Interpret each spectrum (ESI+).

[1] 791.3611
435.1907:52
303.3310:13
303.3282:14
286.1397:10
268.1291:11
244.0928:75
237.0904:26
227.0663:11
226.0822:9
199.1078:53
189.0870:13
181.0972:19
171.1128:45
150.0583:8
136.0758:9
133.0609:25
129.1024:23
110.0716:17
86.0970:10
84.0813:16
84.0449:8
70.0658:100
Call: Small ions: 171.1128 C8H15N2O2+, 110.0716 C5H8N3+, 70.0658 C4H8N+. Commonly read as 110.0716 (histidine immonium), 70.0658 (proline immonium), though other structures fit. No confident formula. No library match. Eluted at 590 s.

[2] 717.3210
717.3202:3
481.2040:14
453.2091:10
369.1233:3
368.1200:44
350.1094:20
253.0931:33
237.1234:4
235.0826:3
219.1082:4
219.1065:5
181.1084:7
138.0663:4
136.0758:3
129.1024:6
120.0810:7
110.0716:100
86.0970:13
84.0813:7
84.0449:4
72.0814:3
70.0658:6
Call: Small ions: 110.0716 C5H8N3+, 86.0970 C5H12N+, 84.0813 C5H10N+. Commonly read as 110.0716 (histidine immonium), though other structures fit. No confident formula. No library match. Eluted at 600 s.

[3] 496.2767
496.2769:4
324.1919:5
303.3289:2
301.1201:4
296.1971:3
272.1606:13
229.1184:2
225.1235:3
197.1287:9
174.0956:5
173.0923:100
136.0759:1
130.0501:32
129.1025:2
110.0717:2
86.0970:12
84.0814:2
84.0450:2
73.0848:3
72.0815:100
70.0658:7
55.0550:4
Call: Small ions: 173.0923 C7H13N2O3+, 130.0501 C5H8NO3+, 72.0815 C4H10N+. No confident formula. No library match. Eluted at 555 s.

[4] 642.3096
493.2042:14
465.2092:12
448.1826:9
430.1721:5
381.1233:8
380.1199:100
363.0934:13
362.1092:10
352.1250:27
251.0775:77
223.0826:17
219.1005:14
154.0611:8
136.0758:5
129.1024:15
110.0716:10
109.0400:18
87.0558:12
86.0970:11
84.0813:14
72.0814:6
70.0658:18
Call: Small ions: 109.0400 C5H5N2O+, 84.0813 C5H10N+, 70.0658 C4H8N+. Commonly read as 70.0658 (proline immonium), though other structures fit. No confident formula. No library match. Eluted at 598 s.

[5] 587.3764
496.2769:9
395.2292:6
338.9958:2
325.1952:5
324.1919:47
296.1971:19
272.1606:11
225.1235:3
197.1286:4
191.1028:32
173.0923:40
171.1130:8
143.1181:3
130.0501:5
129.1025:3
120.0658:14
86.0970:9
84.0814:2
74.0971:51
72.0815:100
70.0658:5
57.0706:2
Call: Small ions: 173.0923 C7H13N2O3+, 74.0971 C4H12N+, 72.0815 C4H10N+. Candidate ion formulas, none certain: C27H51N6O8+, score 0.11. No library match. Eluted at 555 s.

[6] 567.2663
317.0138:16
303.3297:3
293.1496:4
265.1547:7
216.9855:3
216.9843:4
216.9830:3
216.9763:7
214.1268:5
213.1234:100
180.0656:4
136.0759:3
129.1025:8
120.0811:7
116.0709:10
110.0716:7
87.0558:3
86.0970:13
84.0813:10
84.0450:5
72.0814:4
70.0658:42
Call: Best ion formula, uncertain: C27H35N8O6+. This ion alone may not settle the call. Estimated probability 0.76. Eluted at 574 s.

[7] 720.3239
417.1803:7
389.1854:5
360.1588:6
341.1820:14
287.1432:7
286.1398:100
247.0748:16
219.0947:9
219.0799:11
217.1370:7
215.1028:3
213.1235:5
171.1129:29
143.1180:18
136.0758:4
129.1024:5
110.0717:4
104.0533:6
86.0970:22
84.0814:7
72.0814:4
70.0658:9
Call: Small ions: 171.1129 C8H15N2O2+, 143.1180 C7H15N2O+, 86.0970 C5H12N+. Commonly read as 86.0970 (leucine or isoleucine immonium), though other structures fit. Candidate ion formulas, none certain: C38H50N5O5S2+, score 0.53. Top candidate: [M+H]+ of C38H49N5O5S2. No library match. Eluted at 556 s.

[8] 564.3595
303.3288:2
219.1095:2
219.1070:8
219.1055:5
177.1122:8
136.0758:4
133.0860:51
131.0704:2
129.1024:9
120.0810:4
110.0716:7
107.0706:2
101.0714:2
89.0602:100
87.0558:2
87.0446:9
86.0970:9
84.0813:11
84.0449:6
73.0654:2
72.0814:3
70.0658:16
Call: [M+NH4]+ of C24H50O13, probably dodecaethylene glycol, OCCOCCOCCOCCOCCOCCOCCOCCOCCOCCOCCOCCO. Class: Organooxygen compounds. Estimated probability 0.74. Eluted at 609 s.
Structure candidates for C24H50O13 [M+NH4]+, most likely first: 74% dodecaethylene glycol, OCCOCCOCCOCCOCCOCCOCCOCCOCCOCCOCCOCCO | 26% not listed

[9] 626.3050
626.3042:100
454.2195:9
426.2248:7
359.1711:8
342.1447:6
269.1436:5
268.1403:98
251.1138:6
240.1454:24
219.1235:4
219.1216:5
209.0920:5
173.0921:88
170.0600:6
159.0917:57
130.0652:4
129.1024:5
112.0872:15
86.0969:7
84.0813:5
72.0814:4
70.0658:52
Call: Small ions: 173.0921 C7H13N2O3+, 159.0917 C10H11N2+, 70.0658 C4H8N+. Commonly read as 159.0917 (tryptophan immonium), 70.0658 (proline immonium), though other structures fit. No confident formula. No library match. Eluted at 588 s.

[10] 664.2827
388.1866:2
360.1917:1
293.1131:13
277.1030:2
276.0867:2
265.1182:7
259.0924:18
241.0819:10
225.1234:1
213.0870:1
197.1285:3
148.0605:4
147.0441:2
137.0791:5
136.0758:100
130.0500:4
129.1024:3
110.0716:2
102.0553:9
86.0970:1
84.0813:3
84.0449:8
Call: Small ions: 136.0758 C8H10NO+, 102.0553 C4H8NO2+, 84.0449 C4H6NO+. Commonly read as 136.0758 (tyrosine immonium), though other structures fit. No confident formula. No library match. Eluted at 572 s.

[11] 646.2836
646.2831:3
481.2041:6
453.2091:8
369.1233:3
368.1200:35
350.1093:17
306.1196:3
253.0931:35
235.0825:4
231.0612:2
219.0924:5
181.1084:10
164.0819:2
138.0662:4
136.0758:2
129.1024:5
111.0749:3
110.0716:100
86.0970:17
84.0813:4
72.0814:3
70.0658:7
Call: Small ions: 110.0716 C5H8N3+, 86.0970 C5H12N+, 70.0658 C4H8N+. Commonly read as 110.0716 (histidine immonium), 86.0970 (leucine or isoleucine immonium), though other structures fit. No confident formula. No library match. Eluted at 620 s.

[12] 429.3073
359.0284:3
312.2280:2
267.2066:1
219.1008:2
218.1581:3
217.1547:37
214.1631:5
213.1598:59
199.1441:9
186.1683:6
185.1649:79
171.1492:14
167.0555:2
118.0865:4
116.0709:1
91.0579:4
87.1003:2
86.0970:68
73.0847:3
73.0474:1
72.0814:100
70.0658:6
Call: Main product ions: 213.1598 C11H21N2O2+, 185.1649 C10H21N2O+, 86.0970 C5H12N+, 72.0814 C4H10N+. Likely formula C21H40N4O5 ([M+H]+, ion C21H41N4O5+). Estimated probability 0.88. Eluted at 611 s.

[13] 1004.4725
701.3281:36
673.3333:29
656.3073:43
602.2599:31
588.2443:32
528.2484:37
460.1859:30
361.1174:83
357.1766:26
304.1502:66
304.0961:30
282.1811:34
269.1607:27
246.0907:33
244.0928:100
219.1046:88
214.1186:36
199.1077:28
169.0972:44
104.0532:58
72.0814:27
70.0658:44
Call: Small ions: 169.0972 C8H13N2O2+, 72.0814 C4H10N+, 70.0658 C4H8N+. Commonly read as 70.0658 (proline immonium), though other structures fit. No confident formula. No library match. Eluted at 590 s.

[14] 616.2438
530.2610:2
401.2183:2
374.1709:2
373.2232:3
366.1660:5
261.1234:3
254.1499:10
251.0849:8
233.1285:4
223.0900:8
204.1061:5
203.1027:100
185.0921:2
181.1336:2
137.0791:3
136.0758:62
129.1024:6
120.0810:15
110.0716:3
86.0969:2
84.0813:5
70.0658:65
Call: Small ions: 136.0758 C8H10NO+, 120.0810 C8H10N+, 70.0658 C4H8N+. Commonly read as 136.0758 (tyrosine immonium), 120.0810 (phenylalanine immonium), 70.0658 (proline immonium), though other structures fit. No confident formula. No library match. Eluted at 574 s.

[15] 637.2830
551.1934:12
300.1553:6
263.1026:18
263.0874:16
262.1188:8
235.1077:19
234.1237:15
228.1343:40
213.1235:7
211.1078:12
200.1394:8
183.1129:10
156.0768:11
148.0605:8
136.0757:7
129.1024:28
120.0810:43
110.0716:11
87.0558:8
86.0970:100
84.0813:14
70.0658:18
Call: Small ions: 120.0810 C8H10N+, 86.0970 C5H12N+, 70.0658 C4H8N+. Commonly read as 120.0810 (phenylalanine immonium), 86.0970 (leucine or isoleucine immonium), 70.0658 (proline immonium), though other structures fit. No confident formula. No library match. Eluted at 571 s.

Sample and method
Organism or sample type: Vipera
MS platform: Q Exactive HF
Preparation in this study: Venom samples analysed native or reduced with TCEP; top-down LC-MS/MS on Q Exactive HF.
Sample metadata: material: venom; treatment: reduced with TCEP
Data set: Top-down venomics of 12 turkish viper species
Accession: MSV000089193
